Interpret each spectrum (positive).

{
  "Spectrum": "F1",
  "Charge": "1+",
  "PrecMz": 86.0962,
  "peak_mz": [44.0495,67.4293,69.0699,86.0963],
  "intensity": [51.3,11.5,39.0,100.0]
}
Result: Main product ions: 69.0699 C5H9+, 44.0495 C2H6N+. The ion is C5H12N+. May be an in-source fragment. Observed at 5.9 min. Energy setting: 50.

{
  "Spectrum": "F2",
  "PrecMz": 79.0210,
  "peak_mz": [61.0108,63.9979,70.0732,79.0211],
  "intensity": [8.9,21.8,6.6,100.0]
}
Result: C2H7OS+; most likely C2H6OS as [M+H]+. No structure assigned. Observed at 5.9 min. Energy setting: 50.
Candidates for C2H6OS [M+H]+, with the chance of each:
  Dimethyl sulfoxide, C[S+](C)[O-] (10%)
  1-sulfanylethanol, CC(O)S (5%)
  2-Mercaptoethanol, OCCS (4%)
  not listed (81%)

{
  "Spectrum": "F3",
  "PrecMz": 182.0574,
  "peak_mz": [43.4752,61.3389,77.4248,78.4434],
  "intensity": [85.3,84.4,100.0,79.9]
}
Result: The ion is C5H13NO4P+. This scan alone may not settle the call. Some main peaks are unassigned, so the spectrum may be mixed. Observed at 5.9 min. Energy setting: 50.

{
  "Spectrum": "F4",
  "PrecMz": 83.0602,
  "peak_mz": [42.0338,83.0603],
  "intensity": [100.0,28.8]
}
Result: The ion is C4H7N2+. This scan alone may not settle the call. Observed at 5.9 min. Energy setting: 50.

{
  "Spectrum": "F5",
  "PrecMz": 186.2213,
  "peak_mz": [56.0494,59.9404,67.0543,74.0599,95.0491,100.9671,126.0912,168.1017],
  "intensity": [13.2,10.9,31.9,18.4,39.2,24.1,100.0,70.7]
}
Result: Tentative composition C12H28N+. This scan alone may not settle the call. The spectrum may be mixed. Observed at 5.9 min. Energy setting: 50.

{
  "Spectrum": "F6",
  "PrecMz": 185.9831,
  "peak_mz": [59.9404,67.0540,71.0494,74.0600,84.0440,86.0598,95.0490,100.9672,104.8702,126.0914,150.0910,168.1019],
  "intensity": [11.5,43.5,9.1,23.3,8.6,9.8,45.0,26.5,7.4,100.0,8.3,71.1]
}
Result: Likely inorganic or metal-containing ion. This scan alone may not settle the call. The spectrum may be mixed. Observed at 5.9 min. Energy setting: 50.

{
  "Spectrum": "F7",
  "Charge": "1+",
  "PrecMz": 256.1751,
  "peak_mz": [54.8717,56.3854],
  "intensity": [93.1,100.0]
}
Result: The ion is C10H26NO6+. Another ion of the same compound would help confirm this. Some main peaks are unassigned, so the spectrum may be mixed. Observed at 5.9 min. Energy setting: 50.

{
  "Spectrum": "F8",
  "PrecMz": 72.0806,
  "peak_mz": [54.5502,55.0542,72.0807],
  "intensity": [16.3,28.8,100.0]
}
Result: The ion is C4H10N+. This scan alone may not settle the call. Observed at 5.9 min. Energy setting: 50.

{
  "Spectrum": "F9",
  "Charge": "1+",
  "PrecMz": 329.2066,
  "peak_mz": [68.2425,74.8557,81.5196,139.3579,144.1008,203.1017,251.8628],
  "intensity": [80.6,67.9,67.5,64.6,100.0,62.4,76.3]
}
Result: Tentative composition C16H29N2O5+. This scan alone may not settle the call. Some main peaks are unassigned, so the spectrum may be mixed. Observed at 5.9 min. Energy setting: 50.

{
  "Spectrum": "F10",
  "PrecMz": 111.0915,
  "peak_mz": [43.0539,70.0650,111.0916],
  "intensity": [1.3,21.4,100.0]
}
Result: The ion is C6H11N2+. This scan alone may not settle the call. Observed at 5.9 min. Energy setting: 50.

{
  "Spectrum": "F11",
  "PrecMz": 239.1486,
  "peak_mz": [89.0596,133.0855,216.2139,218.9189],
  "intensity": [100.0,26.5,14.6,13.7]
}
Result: Tentatively pentaethylene glycol, OCCOCCOCCOCCOCCO (C10H22O6, [M+H]+). Observed at 5.9 min. Energy setting: 50.
Candidates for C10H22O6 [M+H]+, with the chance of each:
  pentaethylene glycol, OCCOCCOCCOCCOCCO (52%)
  not listed (48%)

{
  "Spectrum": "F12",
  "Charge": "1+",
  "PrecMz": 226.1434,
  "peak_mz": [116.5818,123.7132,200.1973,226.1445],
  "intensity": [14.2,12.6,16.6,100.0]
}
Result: Tentative composition C12H20NO3+. This scan alone may not settle the call. Observed at 5.9 min. Energy setting: 50.

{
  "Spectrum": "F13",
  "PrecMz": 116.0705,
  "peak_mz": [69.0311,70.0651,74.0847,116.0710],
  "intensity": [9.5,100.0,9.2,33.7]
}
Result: C5H10NO2+; most likely C5H9NO2 as [M+H]+. No structure assigned. Likely class: Carboxylic acids and derivatives. Observed at 5.9 min. Energy setting: 50.
Candidates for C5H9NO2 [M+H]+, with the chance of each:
  Proline, O=C(O)C1CCCN1 (37%)
  not listed (63%)

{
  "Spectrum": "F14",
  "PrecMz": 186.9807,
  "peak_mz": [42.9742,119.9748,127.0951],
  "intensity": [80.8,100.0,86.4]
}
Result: Likely inorganic or metal-containing ion. This scan alone may not settle the call. The spectrum may be mixed. Observed at 5.9 min. Energy setting: 50.

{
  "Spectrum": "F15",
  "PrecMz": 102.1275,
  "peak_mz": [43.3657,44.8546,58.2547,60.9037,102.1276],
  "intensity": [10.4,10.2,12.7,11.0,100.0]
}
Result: The ion is C6H16N+. This scan alone may not settle the call. Observed at 5.9 min. Energy setting: 50.

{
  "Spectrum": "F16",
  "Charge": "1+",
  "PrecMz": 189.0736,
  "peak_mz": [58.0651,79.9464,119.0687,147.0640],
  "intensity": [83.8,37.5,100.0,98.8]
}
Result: The ion is C11H10NO2+. The selected precursor is its M+1 isotope peak. Observed at 6.0 min. Energy setting: 50.

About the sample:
Sample origin: Homo sapiens (uninfected)
Acquired on: Thermo Orbitrap Exploris 240
This injection: health: uninfected; treatment: vehicle (DMSO); time: 8 h; material: red blood cells; chromatography: HILIC; Atlantis Premier BEH Z-HILIC (100 x 2.1mm, 1.7um)
Project: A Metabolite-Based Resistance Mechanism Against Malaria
